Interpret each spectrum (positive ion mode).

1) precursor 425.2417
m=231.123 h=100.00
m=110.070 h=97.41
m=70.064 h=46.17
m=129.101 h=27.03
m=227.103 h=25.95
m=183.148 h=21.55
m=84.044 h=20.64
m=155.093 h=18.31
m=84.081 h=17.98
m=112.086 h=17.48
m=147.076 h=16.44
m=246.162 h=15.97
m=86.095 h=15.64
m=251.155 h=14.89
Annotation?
By mass alone: 112.086 C5H10N3+, 86.095 C5H12N+, 84.081 C5H10N+, 84.044 C4H6NO+, 70.064 C4H8N+. It comes off at 236 s.

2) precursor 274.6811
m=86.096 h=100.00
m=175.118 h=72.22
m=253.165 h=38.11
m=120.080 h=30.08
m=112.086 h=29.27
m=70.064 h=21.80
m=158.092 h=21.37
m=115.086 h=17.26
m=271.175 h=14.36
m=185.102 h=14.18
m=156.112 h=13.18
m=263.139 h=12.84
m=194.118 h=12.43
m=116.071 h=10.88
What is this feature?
By mass alone: 70.064 C4H8N+. It comes off at 238 s.

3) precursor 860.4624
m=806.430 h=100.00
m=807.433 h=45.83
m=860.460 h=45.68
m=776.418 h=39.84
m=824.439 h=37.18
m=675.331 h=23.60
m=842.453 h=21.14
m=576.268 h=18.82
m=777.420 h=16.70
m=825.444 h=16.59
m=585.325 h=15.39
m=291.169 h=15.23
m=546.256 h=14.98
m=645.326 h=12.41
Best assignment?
Neutral losses: 2 H2O to 824.439, 3 H2O to 806.430. It comes off at 238 s.

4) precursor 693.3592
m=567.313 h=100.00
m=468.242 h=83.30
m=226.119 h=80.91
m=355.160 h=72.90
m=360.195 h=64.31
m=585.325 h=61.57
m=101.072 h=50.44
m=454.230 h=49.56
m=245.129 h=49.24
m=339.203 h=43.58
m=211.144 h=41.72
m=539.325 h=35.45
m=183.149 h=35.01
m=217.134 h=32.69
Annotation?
By mass alone: 101.072 C4H9N2O+. It comes off at 239 s.

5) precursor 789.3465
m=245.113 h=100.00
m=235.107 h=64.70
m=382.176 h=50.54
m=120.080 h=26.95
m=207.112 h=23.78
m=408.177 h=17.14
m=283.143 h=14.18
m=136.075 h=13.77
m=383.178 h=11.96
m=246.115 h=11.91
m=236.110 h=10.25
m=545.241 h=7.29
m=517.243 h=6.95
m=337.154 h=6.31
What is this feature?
[M+H]+ of C40H48N6O11; probably CC(N)C(=O)NC(Cc1ccc(O)cc1)C(=O)NC(Cc1ccccc1)C(=O)NC(Cc1ccc(O)cc1)C(=O)N1CCCC1C(=O)NC(CCC(=O)O)C(=O)O or a near isomer. (p = 0.76). It comes off at 239 s.
Possible structures for C40H48N6O11 [M+H]+ (probability): CC(N)C(=O)NC(Cc1ccc(O)cc1)C(=O)NC(Cc1ccccc1)C(=O)NC(Cc1ccc(O)cc1)C(=O)N1CCCC1C(=O)NC(CCC(=O)O)C(=O)O 0.76 | none of these 0.24
Annotated peaks: 120.080 C8H10N+ | 136.075 C8H10NO+ | 207.112 C11H15N2O2+ | 235.107 C12H15N2O3+ | 283.143 C17H19N2O2+ | 337.154 C20H21N2O3+

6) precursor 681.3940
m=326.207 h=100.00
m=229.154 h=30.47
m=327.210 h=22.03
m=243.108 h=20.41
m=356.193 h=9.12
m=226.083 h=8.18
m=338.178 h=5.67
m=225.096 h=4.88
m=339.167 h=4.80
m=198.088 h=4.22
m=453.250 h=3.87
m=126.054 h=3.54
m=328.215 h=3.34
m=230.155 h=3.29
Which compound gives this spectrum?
Tentatively CCC(C)C(NC(=O)C(CC(N)=O)NC(=O)C(N)CCC(N)=O)C(=O)N1CCCC1C(=O)N1CCCC1C(=O)NC(CC(C)C)C(=O)O or a related isomer (C31H52N8O9, [M+H]+). Class: Polypeptides. (p = 0.51). It comes off at 240 s.
Possible structures for C31H52N8O9 [M+H]+ (probability): CCC(C)C(NC(=O)C(CC(N)=O)NC(=O)C(N)CCC(N)=O)C(=O)N1CCCC1C(=O)N1CCCC1C(=O)NC(CC(C)C)C(=O)O 0.14 | none of these 0.86
Annotated peaks: 226.083 C10H8N7+ | 229.154 C11H21N2O3+

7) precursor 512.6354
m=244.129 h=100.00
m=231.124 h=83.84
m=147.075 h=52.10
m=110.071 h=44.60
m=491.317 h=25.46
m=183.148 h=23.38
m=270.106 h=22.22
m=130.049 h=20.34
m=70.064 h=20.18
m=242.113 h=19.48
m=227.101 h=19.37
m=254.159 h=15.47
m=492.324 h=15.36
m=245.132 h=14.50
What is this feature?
By mass alone: 147.075 C5H11N2O3+, 130.049 C5H8NO3+, 70.064 C4H8N+. It comes off at 242 s.

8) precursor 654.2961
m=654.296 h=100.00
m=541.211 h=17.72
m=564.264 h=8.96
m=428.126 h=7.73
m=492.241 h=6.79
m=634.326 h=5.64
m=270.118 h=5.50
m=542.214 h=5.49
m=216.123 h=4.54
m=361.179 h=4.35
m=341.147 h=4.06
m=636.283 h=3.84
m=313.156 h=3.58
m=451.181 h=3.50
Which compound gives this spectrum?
Neutral losses: H2O to 636.283, C6H10O5 to 492.241. Candidate ion formulas, none certain: C41H40N3O5+, score 0.13. It comes off at 242 s.

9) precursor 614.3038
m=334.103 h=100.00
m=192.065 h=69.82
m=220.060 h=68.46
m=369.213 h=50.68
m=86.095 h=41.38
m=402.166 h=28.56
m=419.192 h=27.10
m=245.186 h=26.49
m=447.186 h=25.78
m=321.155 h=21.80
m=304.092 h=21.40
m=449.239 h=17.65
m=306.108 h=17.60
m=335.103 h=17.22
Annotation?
By mass alone: 86.095 C5H12N+. It comes off at 245 s.

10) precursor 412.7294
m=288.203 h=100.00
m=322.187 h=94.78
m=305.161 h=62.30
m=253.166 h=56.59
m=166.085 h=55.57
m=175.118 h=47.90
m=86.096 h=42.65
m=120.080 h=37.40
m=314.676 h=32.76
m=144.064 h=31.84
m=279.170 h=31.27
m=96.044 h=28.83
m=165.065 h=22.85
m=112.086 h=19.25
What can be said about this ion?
By mass alone: 144.064 C6H10NO3+, 120.080 C8H10N+, 112.086 C5H10N3+, 86.096 C5H12N+. It comes off at 245 s.

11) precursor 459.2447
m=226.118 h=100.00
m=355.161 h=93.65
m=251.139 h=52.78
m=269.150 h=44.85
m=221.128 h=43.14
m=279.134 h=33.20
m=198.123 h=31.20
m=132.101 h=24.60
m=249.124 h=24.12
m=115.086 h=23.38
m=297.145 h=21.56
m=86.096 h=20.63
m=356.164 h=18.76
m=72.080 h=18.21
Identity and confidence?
By mass alone: 115.086 C5H11N2O+, 86.096 C5H12N+, 72.080 C4H10N+. Candidate ion formulas, none certain: C20H35N4O8+, score 0.08. It comes off at 246 s.

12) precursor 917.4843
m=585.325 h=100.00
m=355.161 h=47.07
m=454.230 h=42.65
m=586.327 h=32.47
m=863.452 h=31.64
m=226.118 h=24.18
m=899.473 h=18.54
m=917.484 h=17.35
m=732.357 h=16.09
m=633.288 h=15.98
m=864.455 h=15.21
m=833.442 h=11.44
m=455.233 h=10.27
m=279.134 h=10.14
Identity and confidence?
Neutral losses: H2O to 899.473, 3 H2O to 863.452. It comes off at 248 s.

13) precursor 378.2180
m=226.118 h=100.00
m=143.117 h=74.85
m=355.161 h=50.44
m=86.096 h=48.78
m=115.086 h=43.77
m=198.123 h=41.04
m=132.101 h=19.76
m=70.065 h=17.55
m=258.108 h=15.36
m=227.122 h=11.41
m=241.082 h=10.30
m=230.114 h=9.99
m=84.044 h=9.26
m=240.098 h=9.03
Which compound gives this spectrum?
By mass alone: 115.086 C5H11N2O+, 86.096 C5H12N+, 84.044 C4H6NO+, 70.065 C4H8N+. It comes off at 248 s.

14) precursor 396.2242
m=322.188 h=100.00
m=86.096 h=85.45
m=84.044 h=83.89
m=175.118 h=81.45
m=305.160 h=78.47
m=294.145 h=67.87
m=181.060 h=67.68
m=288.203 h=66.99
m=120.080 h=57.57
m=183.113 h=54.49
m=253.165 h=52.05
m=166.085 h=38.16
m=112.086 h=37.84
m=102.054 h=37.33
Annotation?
Neutral losses: C3H9NO2 to 305.160. By mass alone: 120.080 C8H10N+, 112.086 C5H10N3+, 102.054 C4H8NO2+, 86.096 C5H12N+, 84.044 C4H6NO+. It comes off at 252 s.

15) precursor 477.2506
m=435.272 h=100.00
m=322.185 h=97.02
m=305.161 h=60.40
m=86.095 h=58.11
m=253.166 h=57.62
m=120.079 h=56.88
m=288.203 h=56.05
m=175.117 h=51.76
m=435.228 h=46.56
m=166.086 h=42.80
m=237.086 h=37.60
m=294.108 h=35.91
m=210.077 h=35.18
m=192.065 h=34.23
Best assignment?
By mass alone: 166.086 C9H12NO2+, 86.095 C5H12N+. It comes off at 252 s.

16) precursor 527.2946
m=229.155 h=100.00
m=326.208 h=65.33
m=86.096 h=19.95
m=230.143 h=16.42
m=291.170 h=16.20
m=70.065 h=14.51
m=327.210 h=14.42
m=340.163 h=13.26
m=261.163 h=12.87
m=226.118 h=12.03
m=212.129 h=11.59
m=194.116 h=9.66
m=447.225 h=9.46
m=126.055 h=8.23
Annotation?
By mass alone: 126.055 C6H8NO2+, 86.096 C5H12N+, 70.065 C4H8N+. It comes off at 254 s.

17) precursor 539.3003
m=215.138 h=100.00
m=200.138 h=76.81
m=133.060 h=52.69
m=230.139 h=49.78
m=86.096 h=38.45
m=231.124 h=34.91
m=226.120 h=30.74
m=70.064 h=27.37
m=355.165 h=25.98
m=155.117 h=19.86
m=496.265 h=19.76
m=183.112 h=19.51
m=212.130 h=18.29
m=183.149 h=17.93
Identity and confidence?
By mass alone: 86.096 C5H12N+, 70.064 C4H8N+. It comes off at 254 s.

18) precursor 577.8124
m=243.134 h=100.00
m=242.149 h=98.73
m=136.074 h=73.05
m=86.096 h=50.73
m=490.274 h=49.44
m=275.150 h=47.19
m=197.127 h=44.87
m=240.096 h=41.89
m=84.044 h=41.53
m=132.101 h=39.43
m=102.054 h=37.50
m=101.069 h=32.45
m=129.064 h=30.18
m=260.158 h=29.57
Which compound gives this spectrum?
By mass alone: 102.054 C4H8NO2+, 101.069 C4H9N2O+, 86.096 C5H12N+, 84.044 C4H6NO+. It comes off at 259 s.

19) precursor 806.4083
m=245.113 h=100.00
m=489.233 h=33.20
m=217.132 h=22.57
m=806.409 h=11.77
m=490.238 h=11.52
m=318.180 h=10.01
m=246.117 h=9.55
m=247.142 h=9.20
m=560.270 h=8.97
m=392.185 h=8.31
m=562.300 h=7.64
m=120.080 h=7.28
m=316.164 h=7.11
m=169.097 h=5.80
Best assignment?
Tentatively CC(NC(=O)C(NC(=O)C(N)Cc1ccccc1)C(C)C)C(=O)N1CCCC1C(=O)NC(Cc1ccccc1)C(=O)N1CCCC1C(=O)NC(CCC(=O)O)C(=O)O or a related isomer (C41H55N7O10, [M+H]+). Class: Carboxylic acids and derivatives. (p = 0.59). It comes off at 262 s.
Possible structures for C41H55N7O10 [M+H]+ (probability): CC(NC(=O)C(NC(=O)C(N)Cc1ccccc1)C(C)C)C(=O)N1CCCC1C(=O)NC(Cc1ccccc1)C(=O)N1CCCC1C(=O)NC(CCC(=O)O)C(=O)O 0.59 | none of these 0.41
Annotated peaks: 120.080 C8H10N+ | 169.097 C8H13N2O2+ | 217.132 C13H17N2O+ | 247.142 C14H19N2O2+ | 316.164 C17H22N3O3+ | 318.180 C17H24N3O3+ | 806.409 C41H56N7O10+ precursor

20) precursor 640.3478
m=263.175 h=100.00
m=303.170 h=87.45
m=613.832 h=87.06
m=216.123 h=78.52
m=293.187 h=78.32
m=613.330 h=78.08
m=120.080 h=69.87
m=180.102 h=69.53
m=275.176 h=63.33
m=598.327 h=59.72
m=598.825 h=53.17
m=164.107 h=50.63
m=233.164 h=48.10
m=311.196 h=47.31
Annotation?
By mass alone: 164.107 C10H14NO+, 120.080 C8H10N+. It comes off at 265 s.

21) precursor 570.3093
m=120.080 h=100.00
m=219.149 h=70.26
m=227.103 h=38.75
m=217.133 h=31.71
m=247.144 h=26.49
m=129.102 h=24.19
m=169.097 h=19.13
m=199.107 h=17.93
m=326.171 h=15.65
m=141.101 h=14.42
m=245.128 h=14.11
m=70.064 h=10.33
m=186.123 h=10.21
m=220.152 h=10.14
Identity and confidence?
By mass alone: 120.080 C8H10N+, 70.064 C4H8N+. It comes off at 267 s.

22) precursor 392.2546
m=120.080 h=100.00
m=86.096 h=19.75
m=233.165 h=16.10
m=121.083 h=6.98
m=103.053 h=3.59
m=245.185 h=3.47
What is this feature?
Tentatively Phe-Leu-Ile, CCC(C)C(NC(=O)C(CC(C)C)NC(=O)C(N)Cc1ccccc1)C(=O)O or a related isomer (C21H33N3O4, [M+H]+). Class: Polypeptides. (p = 0.53). It comes off at 268 s.
Annotated peaks: 86.096 C5H12N+ | 120.080 C8H10N+ | 233.165 C14H21N2O+

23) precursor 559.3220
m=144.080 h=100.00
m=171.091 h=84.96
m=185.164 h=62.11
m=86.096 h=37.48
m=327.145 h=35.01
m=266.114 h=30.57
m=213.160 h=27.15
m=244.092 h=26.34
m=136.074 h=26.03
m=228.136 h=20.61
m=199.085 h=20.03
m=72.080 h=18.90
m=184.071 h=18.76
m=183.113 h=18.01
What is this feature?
By mass alone: 144.080 C10H10N+, 86.096 C5H12N+, 72.080 C4H10N+. It comes off at 268 s.

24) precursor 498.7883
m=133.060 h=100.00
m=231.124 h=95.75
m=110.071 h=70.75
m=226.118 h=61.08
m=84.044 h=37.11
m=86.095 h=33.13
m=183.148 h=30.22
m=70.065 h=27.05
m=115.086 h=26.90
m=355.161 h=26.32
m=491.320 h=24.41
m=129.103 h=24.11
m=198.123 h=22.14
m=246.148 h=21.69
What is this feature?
By mass alone: 129.103 C6H13N2O+, 115.086 C5H11N2O+, 86.095 C5H12N+, 84.044 C4H6NO+, 70.065 C4H8N+. It comes off at 268 s.

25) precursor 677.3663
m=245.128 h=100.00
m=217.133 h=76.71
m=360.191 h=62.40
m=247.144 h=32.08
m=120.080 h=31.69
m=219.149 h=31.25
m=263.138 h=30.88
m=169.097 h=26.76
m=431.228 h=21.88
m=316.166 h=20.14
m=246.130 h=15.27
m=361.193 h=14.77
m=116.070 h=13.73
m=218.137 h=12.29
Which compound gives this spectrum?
[M+H]+ of C36H48N6O7; probably CC(NC(=O)C(NC(=O)C(N)Cc1ccccc1)C(C)C)C(=O)N1CCCC1C(=O)NC(Cc1ccccc1)C(=O)N1CCCC1C(=O)O or a near isomer. Class: Polypeptides. (p = 0.76). It comes off at 270 s.
Possible structures for C36H48N6O7 [M+H]+ (probability): CC(NC(=O)C(NC(=O)C(N)Cc1ccccc1)C(C)C)C(=O)N1CCCC1C(=O)NC(Cc1ccccc1)C(=O)N1CCCC1C(=O)O 0.76 | none of these 0.24
Annotated peaks: 116.070 C5H10NO2+ | 120.080 C8H10N+ | 169.097 C8H13N2O2+ | 217.133 C13H17N2O+ | 219.149 C13H19N2O+ | 245.128 C14H17N2O2+ | 247.144 C14H19N2O2+ | 263.138 C14H19N2O3+

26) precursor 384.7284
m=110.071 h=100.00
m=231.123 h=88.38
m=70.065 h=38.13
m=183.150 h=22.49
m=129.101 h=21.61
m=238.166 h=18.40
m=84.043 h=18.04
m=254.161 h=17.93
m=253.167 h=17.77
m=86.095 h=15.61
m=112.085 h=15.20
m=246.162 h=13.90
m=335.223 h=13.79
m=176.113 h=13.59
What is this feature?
By mass alone: 86.095 C5H12N+, 70.065 C4H8N+. It comes off at 272 s.

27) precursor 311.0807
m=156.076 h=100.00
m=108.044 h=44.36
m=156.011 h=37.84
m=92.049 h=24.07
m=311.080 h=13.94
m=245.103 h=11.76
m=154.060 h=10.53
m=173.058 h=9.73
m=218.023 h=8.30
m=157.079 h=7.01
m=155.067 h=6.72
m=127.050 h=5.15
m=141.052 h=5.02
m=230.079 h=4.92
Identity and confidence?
[M+H]+ of C12H14N4O4S, probably Sulfadimethoxine, COc1cc(NS(=O)(=O)c2ccc(N)cc2)nc(OC)n1. (p = 0.79). It comes off at 273 s.
Possible structures for C12H14N4O4S [M+H]+ (probability): Sulfadimethoxine, COc1cc(NS(=O)(=O)c2ccc(N)cc2)nc(OC)n1 0.79 | sulphamoprine, COc1cc(OC)nc(NS(=O)(=O)c2ccc(N)cc2)n1 0.09 | Sulfadoxine, COc1ncnc(NS(=O)(=O)c2ccc(N)cc2)c1OC 0.05 | none of these 0.07
Annotated peaks: 92.049 C6H6N+ (*c1ccc(N)cc1) | 108.044 C6H6NO+ | 127.050 C5H7N2O2+ | 154.060 C6H8N3O2+ (*Nc1cc(OC)nc(OC)n1) | 156.011 C6H6NO2S+ (*S(=O)(=O)c1ccc(N)cc1) | 156.076 C6H10N3O2+ (*Nc1cc(OC)nc(OC)n1) | 218.023 C6H8N3O4S+ (*S(=O)(=O)Nc1cc(OC)nc(OC)n1) | 245.103 C12H13N4O2+ (loss of H2O2S) | 311.080 C12H15N4O4S+ precursor

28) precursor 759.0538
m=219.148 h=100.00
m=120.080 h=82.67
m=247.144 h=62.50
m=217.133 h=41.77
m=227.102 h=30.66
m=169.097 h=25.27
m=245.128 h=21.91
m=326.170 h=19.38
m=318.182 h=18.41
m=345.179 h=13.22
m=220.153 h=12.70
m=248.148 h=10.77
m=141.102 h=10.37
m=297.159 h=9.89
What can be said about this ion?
By mass alone: 141.102 C7H13N2O+, 120.080 C8H10N+. It comes off at 274 s.

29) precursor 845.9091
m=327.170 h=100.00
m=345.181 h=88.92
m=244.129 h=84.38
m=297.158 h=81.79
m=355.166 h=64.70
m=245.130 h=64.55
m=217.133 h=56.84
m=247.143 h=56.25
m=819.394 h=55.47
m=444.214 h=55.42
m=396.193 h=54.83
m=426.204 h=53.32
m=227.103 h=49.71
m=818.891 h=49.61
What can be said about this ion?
Neutral losses: HCN to 818.891. It comes off at 275 s.

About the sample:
Source given for the study: food metagenome
Mass spectrometer: maXis
Preparation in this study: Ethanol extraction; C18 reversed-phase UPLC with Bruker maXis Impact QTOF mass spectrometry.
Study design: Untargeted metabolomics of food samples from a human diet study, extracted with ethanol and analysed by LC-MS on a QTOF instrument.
Method: C18 RP-UPLC, Bruker maXis Impact QTOF
Extract: ethanol
Material: food
Project: ONR - Human Diet - QTOF
